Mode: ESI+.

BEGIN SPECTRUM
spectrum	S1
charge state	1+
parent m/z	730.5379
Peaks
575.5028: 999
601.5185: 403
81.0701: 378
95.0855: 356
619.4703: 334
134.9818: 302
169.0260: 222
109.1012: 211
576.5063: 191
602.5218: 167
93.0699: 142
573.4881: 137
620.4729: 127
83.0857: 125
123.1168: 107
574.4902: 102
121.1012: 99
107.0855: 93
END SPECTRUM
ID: Composition C40H77NO8P+; not identified further. Likely class: Glycerophospholipids. This scan alone may not settle the call. Retention time: 6.3 min.
Annotated peaks: 619.4703 C34H68O7P+ | 601.5185 C39H69O4+ | 575.5028 C37H67O4+ | 573.4881 C37H65O4+ | 169.0260 C4H10O5P+ | 123.1168 C9H15+ | 121.1012 C9H13+ | 109.1012 C8H13+ | 107.0855 C8H11+ | 95.0855 C7H11+ | 93.0699 C7H9+ | 83.0857 C6H11+ | 81.0701 C6H9+

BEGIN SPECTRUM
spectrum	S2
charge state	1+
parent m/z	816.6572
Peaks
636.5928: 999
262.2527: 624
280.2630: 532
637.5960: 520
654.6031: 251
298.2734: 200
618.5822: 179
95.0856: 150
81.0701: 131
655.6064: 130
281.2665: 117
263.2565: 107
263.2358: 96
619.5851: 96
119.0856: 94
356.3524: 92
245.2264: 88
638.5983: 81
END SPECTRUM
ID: A weak lead: HexCer 40:1;O4, C46H89NO10, [M+H]+. Retention time: 6.1 min.
Annotated peaks: 655.6064 C44H79O3+ | 654.6031 C40H80NO5+ | 637.5960 C44H77O2+ | 636.5928 C40H78NO4+ | 619.5851 C44H75O+ | 618.5822 C40H76NO3+ | 356.3524 C22H46NO2+ | 298.2734 C18H36NO2+ | 280.2630 C18H34NO+ | 263.2358 C18H31O+ | 262.2527 C18H32N+ | 245.2264 C18H29+ | 119.0856 C9H11+ | 95.0856 C7H11+ | 81.0701 C6H9+

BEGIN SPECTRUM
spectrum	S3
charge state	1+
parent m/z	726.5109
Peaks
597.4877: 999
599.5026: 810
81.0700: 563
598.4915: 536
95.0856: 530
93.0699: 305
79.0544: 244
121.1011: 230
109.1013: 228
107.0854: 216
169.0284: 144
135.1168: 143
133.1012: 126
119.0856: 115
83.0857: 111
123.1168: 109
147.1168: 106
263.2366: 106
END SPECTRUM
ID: [M+NH4]+ of C40H69O8P; a weak lead is CCC=CCC=CCC=CCCCCCCCC(=O)OC(COC(=O)CCCCCCCC=CCC=CCCCCC)COP(=O)(O)OC or something close to it. Likely class: Glycerophospholipids. Retention time: 6.1 min.
Annotated peaks: 599.5026 C39H67O4+ | 263.2366 C18H31O+ | 147.1168 C11H15+ | 135.1168 C10H15+ | 133.1012 C10H13+ | 123.1168 C9H15+ | 121.1011 C9H13+ | 119.0856 C9H11+ | 109.1013 C8H13+ | 107.0854 C8H11+ | 95.0856 C7H11+ | 93.0699 C7H9+ | 83.0857 C6H11+ | 81.0700 C6H9+ | 79.0544 C6H7+
Chance of each structure for C40H69O8P [M+NH4]+: CCC=CCC=CCC=CCCCCCCCC(=O)OC(COC(=O)CCCCCCCC=CCC=CCCCCC)COP(=O)(O)OC: 64% | CCC=CCC=CCC=CCCCCCCCCCC(=O)OC(COC(=O)CCCCCCCC=CCC=CCCC)COP(=O)(O)OC: 4% | other: 32%

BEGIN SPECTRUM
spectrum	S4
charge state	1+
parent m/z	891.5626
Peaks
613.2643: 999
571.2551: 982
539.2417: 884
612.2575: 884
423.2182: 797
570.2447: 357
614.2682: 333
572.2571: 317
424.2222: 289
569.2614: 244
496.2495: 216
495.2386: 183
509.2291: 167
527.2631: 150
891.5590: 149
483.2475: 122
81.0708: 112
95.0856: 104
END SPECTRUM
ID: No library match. No formula scored well. Small ions: 95.0856 C7H11+, 81.0708 C6H9+. Retention time: 6.3 min.

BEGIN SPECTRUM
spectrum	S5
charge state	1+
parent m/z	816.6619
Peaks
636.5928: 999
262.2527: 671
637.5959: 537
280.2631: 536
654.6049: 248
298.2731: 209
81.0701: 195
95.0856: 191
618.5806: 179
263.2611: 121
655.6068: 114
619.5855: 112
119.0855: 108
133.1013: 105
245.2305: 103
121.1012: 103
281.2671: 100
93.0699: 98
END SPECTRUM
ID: Ion C46H90NO10+, likely [M+H]+ of C46H89NO10; structure open. Retention time: 6.2 min.
Annotated peaks: 654.6049 C40H80NO5+ | 637.5959 C44H77O2+ | 636.5928 C40H78NO4+ | 619.5855 C44H75O+ | 618.5806 C40H76NO3+ | 298.2731 C18H36NO2+ | 280.2631 C18H34NO+ | 262.2527 C18H32N+ | 133.1013 C10H13+ | 121.1012 C9H13+ | 119.0855 C9H11+ | 95.0856 C7H11+ | 93.0699 C7H9+ | 81.0701 C6H9+

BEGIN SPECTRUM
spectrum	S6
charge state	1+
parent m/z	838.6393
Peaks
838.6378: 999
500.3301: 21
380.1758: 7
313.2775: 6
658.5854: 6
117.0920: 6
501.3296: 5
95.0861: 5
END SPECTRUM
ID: Probably HexCer 40:1;O4, C46H89NO10, as [M+Na]+. This ion alone may not settle the call. Retention time: 6.1 min.
Annotated peaks: 838.6378 C46H89NNaO10+ (precursor) | 313.2775 C22H35N+• | 117.0920 C6H13O2+ | 95.0861 C7H11+

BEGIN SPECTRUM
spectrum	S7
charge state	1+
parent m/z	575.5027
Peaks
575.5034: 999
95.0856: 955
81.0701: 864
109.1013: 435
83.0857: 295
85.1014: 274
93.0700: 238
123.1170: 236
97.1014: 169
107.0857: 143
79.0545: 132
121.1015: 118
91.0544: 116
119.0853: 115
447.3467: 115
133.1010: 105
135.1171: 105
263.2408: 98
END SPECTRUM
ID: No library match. Candidate ion formulas, none certain: C37H67O4+ (87% of fragment height). Under C37H67O4+: peaks explained: 447.3467 C28H47O4+, 135.1171 C10H15+, 133.1010 C10H13+, 123.1170 C9H15+, 121.1015 C9H13+, 119.0853 C9H11+, 109.1013 C8H13+, 107.0857 C8H11+, 97.1014 C7H13+, 95.0856 C7H11+, 93.0700 C7H9+, 91.0544 C7H7+, 85.1014 C6H13+, 83.0857 C6H11+, 81.0701 C6H9+, 79.0545 C6H7+. Retention time: 6.1 min.

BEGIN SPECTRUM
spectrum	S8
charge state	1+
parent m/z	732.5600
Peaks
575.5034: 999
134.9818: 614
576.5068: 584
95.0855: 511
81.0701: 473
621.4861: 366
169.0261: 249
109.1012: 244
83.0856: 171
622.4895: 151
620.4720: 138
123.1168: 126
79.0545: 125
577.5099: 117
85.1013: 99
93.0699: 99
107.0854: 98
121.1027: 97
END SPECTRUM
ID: Tentative composition C40H79NO8P+. Retention time: 6.3 min.
Annotated peaks: 621.4861 C34H70O7P+ | 575.5034 C37H67O4+ | 169.0261 C4H10O5P+ | 123.1168 C9H15+ | 109.1012 C8H13+ | 107.0854 C8H11+ | 95.0855 C7H11+ | 93.0699 C7H9+ | 85.1013 C6H13+ | 83.0856 C6H11+ | 81.0701 C6H9+ | 79.0545 C6H7+

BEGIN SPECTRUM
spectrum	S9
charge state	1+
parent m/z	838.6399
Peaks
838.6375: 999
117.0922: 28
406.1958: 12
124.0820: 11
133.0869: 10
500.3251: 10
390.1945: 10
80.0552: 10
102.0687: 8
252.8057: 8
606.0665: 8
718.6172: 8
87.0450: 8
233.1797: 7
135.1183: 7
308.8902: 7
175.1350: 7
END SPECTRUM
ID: Tentative composition C46H89NNaO10+. This ion alone may not settle the call. Retention time: 6.3 min.

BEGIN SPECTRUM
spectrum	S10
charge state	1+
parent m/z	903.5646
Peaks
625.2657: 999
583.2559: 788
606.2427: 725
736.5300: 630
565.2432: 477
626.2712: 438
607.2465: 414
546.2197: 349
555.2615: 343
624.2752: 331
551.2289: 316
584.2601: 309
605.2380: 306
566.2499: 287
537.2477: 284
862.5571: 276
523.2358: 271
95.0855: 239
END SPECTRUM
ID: Tentative composition C55H75N4O7+. Retention time: 6.3 min.
Annotated peaks: 862.5571 C53H74N4O6+• | 625.2657 C35H37N4O7+ | 607.2465 C36H35N2O7+ | 605.2380 C35H33N4O6+ | 583.2559 C33H35N4O6+ | 566.2499 C33H34N4O5+• | 565.2432 C33H33N4O5+ | 551.2289 C32H31N4O5+ | 537.2477 C32H33N4O4+ | 523.2358 C31H31N4O4+ | 95.0855 C7H11+
Chance of each structure for C55H74N4O7 [M+H]+: C=Cc1c(C)c2cc3nc(c4c5nc(cc6[nH]c(cc1[nH]2)c(C)c6CC)C(C)=C5C(=O)OC4(O)C(=O)OC)C(CCC(=O)OCC=C(C)CCCC(C)CCCC(C)CCCC(C)C)C3C: 10% | C=Cc1c(C)c2cc3nc(c4c5[nH]c(cc6nc(cc1[nH]2)C1(CO)OC61CC)c(C)c5C(=O)C4C(=O)OC)C(CCC(=O)OCC=C(C)CCCC(C)CCCC(C)CCCC(C)C)C3C (in silico): 3% | other: 87%

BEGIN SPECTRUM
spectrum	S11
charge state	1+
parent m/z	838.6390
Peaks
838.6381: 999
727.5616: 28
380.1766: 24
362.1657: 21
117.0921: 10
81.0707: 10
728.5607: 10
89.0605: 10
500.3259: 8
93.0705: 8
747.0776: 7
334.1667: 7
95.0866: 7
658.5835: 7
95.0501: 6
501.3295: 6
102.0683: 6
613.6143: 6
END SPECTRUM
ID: Probably HexCer 40:1;O4, C46H89NO10, as [M+Na]+. This ion alone may not settle the call. Retention time: 6.2 min.
Annotated peaks: 838.6381 C46H89NNaO10+ (precursor) | 728.5607 C39H79NNaO9+ | 613.6143 C39H81O4+ | 334.1667 C18H24NO5+ | 117.0921 C6H13O2+ | 95.0866 C7H11+ | 95.0501 C6H7O+ | 93.0705 C7H9+ | 81.0707 C6H9+

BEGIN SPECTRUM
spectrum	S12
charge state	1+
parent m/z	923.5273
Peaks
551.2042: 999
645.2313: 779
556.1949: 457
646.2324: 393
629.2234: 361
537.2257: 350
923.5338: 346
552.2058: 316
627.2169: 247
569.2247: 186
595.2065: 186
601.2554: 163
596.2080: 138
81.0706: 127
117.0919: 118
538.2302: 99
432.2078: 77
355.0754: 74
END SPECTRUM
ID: Ion C55H72N4NaO7+, likely [M+Na]+ of C55H72N4O7; structure open. Likely class: Tetrapyrroles and derivatives. This ion alone may not settle the call. Retention time: 6.3 min.
Annotated peaks: 923.5338 C55H72N4NaO7+ (precursor) | 629.2234 C36H34N2NaO7+ | 596.2080 C36H31NNaO6+ | 595.2065 C37H32NaO6+ | 569.2247 C31H34N2NaO7+ | 432.2078 C29H26N3O+ | 117.0919 C6H13O2+ | 81.0706 C6H9+

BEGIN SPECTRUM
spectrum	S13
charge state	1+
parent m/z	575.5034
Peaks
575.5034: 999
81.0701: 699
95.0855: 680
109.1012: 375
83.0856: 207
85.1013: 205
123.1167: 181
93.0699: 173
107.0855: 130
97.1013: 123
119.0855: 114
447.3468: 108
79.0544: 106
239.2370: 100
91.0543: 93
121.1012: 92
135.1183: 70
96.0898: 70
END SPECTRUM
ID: Tentative composition C37H67O4+. This spectrum alone may not be enough to confirm it. Retention time: 6.2 min.
Annotated peaks: 575.5034 C37H67O4+ (precursor) | 447.3468 C28H47O4+ | 239.2370 C16H31O+ | 123.1167 C9H15+ | 121.1012 C9H13+ | 119.0855 C9H11+ | 109.1012 C8H13+ | 107.0855 C8H11+ | 97.1013 C7H13+ | 95.0855 C7H11+ | 93.0699 C7H9+ | 91.0543 C7H7+ | 85.1013 C6H13+ | 83.0856 C6H11+ | 81.0701 C6H9+ | 79.0544 C6H7+

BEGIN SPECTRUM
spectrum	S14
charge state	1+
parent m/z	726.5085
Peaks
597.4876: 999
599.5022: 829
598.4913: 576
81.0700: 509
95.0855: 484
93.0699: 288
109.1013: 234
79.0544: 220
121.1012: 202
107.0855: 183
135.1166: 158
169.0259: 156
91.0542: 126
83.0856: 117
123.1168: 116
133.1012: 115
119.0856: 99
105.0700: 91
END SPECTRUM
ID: [M+NH4]+ of C40H69O8P; a weak lead is CCC=CCC=CCC=CCCCCCCCC(=O)OC(COC(=O)CCCCCCCC=CCC=CCCCCC)COP(=O)(O)OC or something close to it. Likely class: Glycerophospholipids. Retention time: 6.2 min.
Annotated peaks: 599.5022 C39H67O4+ | 169.0259 C4H10O5P+ | 135.1166 C10H15+ | 133.1012 C10H13+ | 123.1168 C9H15+ | 121.1012 C9H13+ | 119.0856 C9H11+ | 109.1013 C8H13+ | 107.0855 C8H11+ | 105.0700 C8H9+ | 95.0855 C7H11+ | 93.0699 C7H9+ | 91.0542 C7H7+ | 83.0856 C6H11+ | 81.0700 C6H9+ | 79.0544 C6H7+
Chance of each structure for C40H69O8P [M+NH4]+: CCC=CCC=CCC=CCCCCCCCC(=O)OC(COC(=O)CCCCCCCC=CCC=CCCCCC)COP(=O)(O)OC: 64% | CCC=CCC=CCC=CCCCCCCCCCC(=O)OC(COC(=O)CCCCCCCC=CCC=CCCC)COP(=O)(O)OC: 4% | other: 32%

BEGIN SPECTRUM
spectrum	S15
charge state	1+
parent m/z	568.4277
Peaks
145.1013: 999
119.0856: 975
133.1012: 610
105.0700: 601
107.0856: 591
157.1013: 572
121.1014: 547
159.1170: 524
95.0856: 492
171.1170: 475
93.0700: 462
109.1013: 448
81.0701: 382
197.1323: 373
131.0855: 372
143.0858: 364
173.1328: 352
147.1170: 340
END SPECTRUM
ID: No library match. Candidate ion formulas, none certain: C36H59NO2P+ (100% of fragment height). Small ions: 173.1328 C13H17+, 171.1170 C13H15+, 159.1170 C12H15+, 157.1013 C12H13+, 147.1170 C11H15+, 145.1013 C11H13+, 143.0858 C11H11+, 133.1012 C10H13+, 131.0855 C10H11+, 121.1014 C9H13+, 119.0856 C9H11+, 109.1013 C8H13+, 107.0856 C8H11+, 105.0700 C8H9+, 95.0856 C7H11+, 93.0700 C7H9+, 81.0701 C6H9+. Retention time: 6.2 min.

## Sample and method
Sample origin: Zea mays
Acquired on: Q-Exactive
Preparation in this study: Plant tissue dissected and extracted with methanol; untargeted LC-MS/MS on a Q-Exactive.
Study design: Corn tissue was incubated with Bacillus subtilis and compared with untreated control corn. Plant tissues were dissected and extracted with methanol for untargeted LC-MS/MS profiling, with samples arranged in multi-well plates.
Extract: methanol
Treatment: untreated control
Material: corn plant tissue
Title: Corn-Bacillus Interaction V
